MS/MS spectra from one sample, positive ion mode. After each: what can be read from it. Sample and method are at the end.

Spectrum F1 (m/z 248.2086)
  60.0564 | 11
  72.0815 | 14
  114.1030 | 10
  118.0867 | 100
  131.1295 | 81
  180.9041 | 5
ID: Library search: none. Ranked ion formulas (unconfirmed): C10H26N5O2+ (65% of fragment height). Fragments with one fitting formula: 131.1295 C5H15N4+, 114.1030 C5H12N3+. Observed at 0.9 min.

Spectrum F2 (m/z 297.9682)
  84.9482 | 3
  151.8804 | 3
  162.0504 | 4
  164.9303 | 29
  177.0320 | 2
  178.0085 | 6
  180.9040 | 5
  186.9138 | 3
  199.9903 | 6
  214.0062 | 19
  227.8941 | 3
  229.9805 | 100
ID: Reads as salt cluster ion (C6H8NO6Na3K+). Confidence 0.95. Observed at 0.9 min.

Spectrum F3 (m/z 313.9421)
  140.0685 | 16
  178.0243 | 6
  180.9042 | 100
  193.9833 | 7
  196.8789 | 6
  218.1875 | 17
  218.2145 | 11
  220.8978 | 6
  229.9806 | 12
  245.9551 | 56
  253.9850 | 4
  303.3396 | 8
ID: Reads as inorganic or metal-containing ion. Confidence 0.80. Observed at 0.9 min.

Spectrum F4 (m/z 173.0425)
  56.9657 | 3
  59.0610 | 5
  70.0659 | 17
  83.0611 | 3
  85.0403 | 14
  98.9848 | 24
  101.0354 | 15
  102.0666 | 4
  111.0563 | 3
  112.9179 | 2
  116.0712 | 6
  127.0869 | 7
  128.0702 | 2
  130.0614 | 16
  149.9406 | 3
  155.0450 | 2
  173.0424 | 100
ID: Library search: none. No formula scored well. Fragments with one fitting formula: 102.0666 C3H8N3O+, 101.0354 C3H5N2O2+. Observed at 1.0 min.

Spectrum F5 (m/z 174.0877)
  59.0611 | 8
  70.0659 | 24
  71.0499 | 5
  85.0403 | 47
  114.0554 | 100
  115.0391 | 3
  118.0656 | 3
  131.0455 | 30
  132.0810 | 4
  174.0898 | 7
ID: Best ion formula, uncertain: C6H12N3O3+. Confidence 0.83. Observed at 1.1 min.
Ranked candidates for C6H11N3O3 [M+H]+: 2-oxoarginine, N=C(N)NCCCC(=O)C(=O)O (0.29); not listed (0.71)
Assigned peaks: m/z 174.0898 C6H12N3O3+ (precursor); m/z 131.0455 C4H7N2O3+ (loss of C2H5N); m/z 114.0554 C5H8NO2+ (loss of CH4N2O); m/z 85.0403 C3H5N2O+ (loss of C3H7NO2); m/z 71.0499 C4H7O+; m/z 70.0659 C4H8N+; m/z 59.0611 C2H7N2+

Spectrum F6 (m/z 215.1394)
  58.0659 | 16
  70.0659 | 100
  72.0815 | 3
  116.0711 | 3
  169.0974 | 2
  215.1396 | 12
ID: [M+H]+ of C10H18N2O3; probably H-Pro-Val-OH, CC(C)C(NC(=O)C1CCCN1)C(=O)O or a near isomer. Likely class: Carboxylic acids and derivatives. Confidence 0.76. Observed at 1.2 min.
Ranked candidates for C10H18N2O3 [M+H]+: H-Pro-Val-OH, CC(C)C(NC(=O)C1CCCN1)C(=O)O (0.76); not listed (0.24)
Assigned peaks: m/z 215.1396 C10H19N2O3+ (precursor); m/z 70.0659 C4H8N+; m/z 58.0659 C3H8N+

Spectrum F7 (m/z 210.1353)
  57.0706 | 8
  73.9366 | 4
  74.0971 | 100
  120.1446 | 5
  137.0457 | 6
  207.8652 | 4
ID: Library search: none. No formula scored well. Fragments with one fitting formula: 74.0971 C4H12N+. Observed at 1.2 min.

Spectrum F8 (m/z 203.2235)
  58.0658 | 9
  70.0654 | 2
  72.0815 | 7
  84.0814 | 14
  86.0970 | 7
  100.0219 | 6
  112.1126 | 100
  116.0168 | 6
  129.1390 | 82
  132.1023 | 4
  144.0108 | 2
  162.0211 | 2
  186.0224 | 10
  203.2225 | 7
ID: Ion formula C10H27N4+; adduct and structure open. A better scan would help confirm this. Some main peaks are unassigned, so the spectrum may be mixed. Observed at 1.3 min.

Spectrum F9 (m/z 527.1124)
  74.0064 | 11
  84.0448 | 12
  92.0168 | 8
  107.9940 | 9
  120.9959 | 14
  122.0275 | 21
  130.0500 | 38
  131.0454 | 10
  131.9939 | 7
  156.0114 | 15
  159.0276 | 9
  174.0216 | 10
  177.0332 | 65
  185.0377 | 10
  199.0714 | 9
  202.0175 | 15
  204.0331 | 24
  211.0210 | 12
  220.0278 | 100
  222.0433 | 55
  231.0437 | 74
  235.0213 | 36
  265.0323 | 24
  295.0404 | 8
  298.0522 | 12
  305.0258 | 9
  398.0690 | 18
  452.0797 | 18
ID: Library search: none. Ranked ion formulas (unconfirmed): C17H27N4O11S2+ (96% of fragment height). Mass differences fit C2H5NO2 to 452.0797, C5H7NO3 to 398.0690. Fragments with one fitting formula: 130.0500 C5H8NO3+, 84.0448 C4H6NO+. Observed at 1.4 min.

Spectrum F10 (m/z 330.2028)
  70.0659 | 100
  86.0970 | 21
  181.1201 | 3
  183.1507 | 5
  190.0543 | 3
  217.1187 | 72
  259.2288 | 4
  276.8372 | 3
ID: Tentatively Ile-Pro-Thr, CCC(C)C(N)C(=O)N1CCCC1C(=O)NC(C(=O)O)C(C)O or a related isomer (C15H27N3O5, [M+H]+). Likely class: Carboxylic acids and derivatives. Confidence 0.60. Observed at 1.5 min.
Ranked candidates for C15H27N3O5 [M+H]+: Ile-Pro-Thr, CCC(C)C(N)C(=O)N1CCCC1C(=O)NC(C(=O)O)C(C)O (0.60); Leu-Pro-Thr, CC(C)CC(N)C(=O)N1CCCC1C(=O)NC(C(=O)O)C(C)O (0.12); not listed (0.28)
Assigned peaks: m/z 217.1187 C9H17N2O4+; m/z 183.1507 C10H19N2O+; m/z 86.0970 C5H12N+; m/z 70.0659 C4H8N+

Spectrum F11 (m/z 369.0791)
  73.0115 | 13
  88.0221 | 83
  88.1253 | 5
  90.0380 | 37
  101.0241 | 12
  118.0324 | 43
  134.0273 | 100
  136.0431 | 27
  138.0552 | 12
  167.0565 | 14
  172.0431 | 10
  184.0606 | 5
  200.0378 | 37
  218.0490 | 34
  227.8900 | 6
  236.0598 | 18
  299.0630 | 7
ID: Best ion formula, uncertain: C12H21N2O7S2+. Likely class: Carboxylic acids and derivatives. Confidence 0.56. Observed at 1.6 min.
Assigned peaks: m/z 299.0630 C10H19O6S2+ (loss of C2H2N2O); m/z 236.0598 C8H14NO5S+; m/z 218.0490 C8H12NO4S+; m/z 200.0378 C8H10NO3S+; m/z 184.0606 C8H10NO4+; m/z 172.0431 C7H10NO2S+; m/z 138.0552 C7H8NO2+; m/z 136.0431 C4H10NO2S+; m/z 134.0273 C4H8NO2S+; m/z 118.0324 C4H8NOS+; m/z 101.0241 C4H5O3+; m/z 90.0380 C3H8NS+; m/z 88.0221 C3H6NS+; m/z 73.0115 C3H5S+

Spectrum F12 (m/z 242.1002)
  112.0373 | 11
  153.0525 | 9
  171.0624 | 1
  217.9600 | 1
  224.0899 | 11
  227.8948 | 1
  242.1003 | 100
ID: Likely pantothenic acid, CC(C)(CO)C(O)C(=O)NCCC(=O)O (C9H17NO5, [M+Na]+). Confidence 0.85. Observed at 1.7 min.
Ranked candidates for C9H17NO5 [M+Na]+: pantothenic acid, CC(C)(CO)C(O)C(=O)NCCC(=O)O (0.85); not listed (0.15)
Assigned peaks: m/z 242.1003 C9H17NNaO5+ (precursor); m/z 224.0899 C9H15NNaO4+ (loss of H2O); m/z 153.0525 C6H10NaO3+ (loss of C3H7NO2); m/z 112.0373 C3H7NNaO2+

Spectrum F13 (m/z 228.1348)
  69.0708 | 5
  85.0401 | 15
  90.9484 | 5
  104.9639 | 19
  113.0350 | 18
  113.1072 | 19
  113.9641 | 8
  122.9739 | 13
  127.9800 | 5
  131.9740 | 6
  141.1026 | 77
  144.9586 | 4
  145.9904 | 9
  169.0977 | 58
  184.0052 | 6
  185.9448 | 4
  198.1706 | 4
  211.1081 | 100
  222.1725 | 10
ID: Ion C10H18N3O3+, likely [M+H]+ of C10H17N3O3; structure open. Likely class: Carboxylic acids and derivatives. Confidence 0.87. Observed at 2.0 min.
Ranked candidates for C10H17N3O3 [M+H]+: Cordycedipeptide A, CCC(C)C1NC(=O)C(CC(N)=O)NC1=O (0.39); CC(C)CC1NC(=O)C(CC(N)=O)NC1=O (0.20); not listed (0.41)
Assigned peaks: m/z 211.1081 C10H15N2O3+ (loss of NH3); m/z 169.0977 C8H13N2O2+ (loss of C2H5NO); m/z 141.1026 C7H13N2O+ (loss of C3H5NO2); m/z 113.1072 C6H13N2+; m/z 113.0350 C4H5N2O2+; m/z 85.0401 C3H5N2O+; m/z 69.0708 C5H9+

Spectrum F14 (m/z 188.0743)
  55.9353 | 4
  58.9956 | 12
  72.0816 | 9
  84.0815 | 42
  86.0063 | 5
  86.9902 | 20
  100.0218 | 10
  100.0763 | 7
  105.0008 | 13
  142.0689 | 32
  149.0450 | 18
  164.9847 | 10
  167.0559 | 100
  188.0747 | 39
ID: Ion formula C8H14NO2S+; adduct and structure open. Possibly formed in the source. Confidence 0.96. Observed at 2.1 min.
Assigned peaks: m/z 188.0747 C8H14NO2S+ (precursor); m/z 142.0689 C7H12NS+ (loss of CH2O2); m/z 105.0008 C3H5O2S+ (loss of C5H9N); m/z 100.0763 C5H10NO+ (loss of C3H4OS); m/z 100.0218 C4H6NS+ (loss of C4H8O2); m/z 86.9902 C3H3OS+; m/z 86.0063 C3H4NS+; m/z 84.0815 C5H10N+; m/z 72.0816 C4H10N+; m/z 58.9956 C2H3S+

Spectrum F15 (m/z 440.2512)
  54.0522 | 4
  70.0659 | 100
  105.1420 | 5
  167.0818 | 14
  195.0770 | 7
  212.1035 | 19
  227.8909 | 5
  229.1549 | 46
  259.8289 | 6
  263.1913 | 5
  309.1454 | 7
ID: Best ion formula, uncertain: C20H34N5O6+. The call may need more than this one scan. Confidence 0.73. Observed at 2.2 min.
Ranked candidates for C20H33N5O6 [M+H]+: CC(C)C(NC(=O)C1CCCN1)C(=O)N1CCCC1C(=O)NC(CCC(N)=O)C(=O)O (in silico) (0.10); CC(C)C(N)C(=O)N1CCCC1C(=O)N1CCCC1C(=O)NC(CCC(N)=O)C(=O)O (in silico) (0.03); not listed (0.87)
Assigned peaks: m/z 309.1454 C15H21N2O5+; m/z 229.1549 C11H21N2O3+; m/z 212.1035 C9H14N3O3+; m/z 195.0770 C9H11N2O3+; m/z 167.0818 C8H11N2O2+; m/z 70.0659 C4H8N+

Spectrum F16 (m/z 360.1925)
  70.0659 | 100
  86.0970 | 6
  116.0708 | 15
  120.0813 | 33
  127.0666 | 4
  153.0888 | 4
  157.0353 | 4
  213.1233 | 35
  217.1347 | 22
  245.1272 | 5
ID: Tentatively Phe-Pro-Pro, NC(Cc1ccccc1)C(=O)N1CCCC1C(=O)N1CCCC1C(=O)O or a related isomer (C19H25N3O4, [M+H]+). Likely class: Polypeptides. Confidence 0.69. Observed at 4.3 min.
Ranked candidates for C19H25N3O4 [M+H]+: Phe-Pro-Pro, NC(Cc1ccccc1)C(=O)N1CCCC1C(=O)N1CCCC1C(=O)O (0.69); not listed (0.31)
Assigned peaks: m/z 217.1347 C13H17N2O+; m/z 213.1233 C10H17N2O3+; m/z 120.0813 C8H10N+; m/z 116.0708 C5H10NO2+; m/z 86.0970 C5H12N+; m/z 70.0659 C4H8N+

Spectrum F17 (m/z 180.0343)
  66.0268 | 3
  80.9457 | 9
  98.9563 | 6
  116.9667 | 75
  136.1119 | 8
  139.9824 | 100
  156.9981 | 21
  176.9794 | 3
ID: Reads as inorganic or metal-containing ion. Confidence 0.65. Observed at 4.3 min.

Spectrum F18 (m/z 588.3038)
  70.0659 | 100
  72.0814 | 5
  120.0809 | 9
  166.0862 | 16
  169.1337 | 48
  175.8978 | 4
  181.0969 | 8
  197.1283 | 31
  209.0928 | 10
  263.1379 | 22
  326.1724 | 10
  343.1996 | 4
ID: Tentatively CC(C)C(NC(=O)C1CCCN1)C(=O)NC(CCC(=O)O)C(=O)N1CCCC1C(=O)NC(Cc1ccccc1)C(=O)O or a related isomer (C29H41N5O8, [M+H]+). Confidence 0.52. Observed at 4.7 min.
Ranked candidates for C29H41N5O8 [M+H]+: CC(C)C(NC(=O)C1CCCN1)C(=O)NC(CCC(=O)O)C(=O)N1CCCC1C(=O)NC(Cc1ccccc1)C(=O)O (0.39); CC(C)C(N)C(=O)N1CCCC1C(=O)NC(CCC(=O)O)C(=O)N1CCCC1C(=O)NC(Cc1ccccc1)C(=O)O (in silico) (0.06); not listed (0.55)
Assigned peaks: m/z 343.1996 C15H27N4O5+; m/z 326.1724 C15H24N3O5+; m/z 209.0928 C10H13N2O3+; m/z 197.1283 C10H17N2O2+; m/z 169.1337 C9H17N2O+; m/z 166.0862 C9H12NO2+; m/z 120.0809 C8H10N+; m/z 72.0814 C4H10N+; m/z 70.0659 C4H8N+

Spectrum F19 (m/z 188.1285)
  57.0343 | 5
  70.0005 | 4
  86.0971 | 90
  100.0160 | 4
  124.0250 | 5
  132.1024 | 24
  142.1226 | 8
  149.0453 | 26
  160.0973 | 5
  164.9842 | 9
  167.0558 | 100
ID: Ion C9H18NO3+, likely [M+H]+ of C9H17NO3; structure open. Some main peaks are unassigned, so the spectrum may be mixed. Observed at 5.4 min.

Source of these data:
Organism or sample type: Escherichia coli
Instrument: Q Exactive HF
Treatment: CutA protein flow injection
Extract: 20% methanol
Genotype: cutA knockout
Study: Native metabolomics of E.coli CutA with cell extracts of E.coli and S.elongatus WT and deltaCutA
Keywords: CutA, native metabolomics
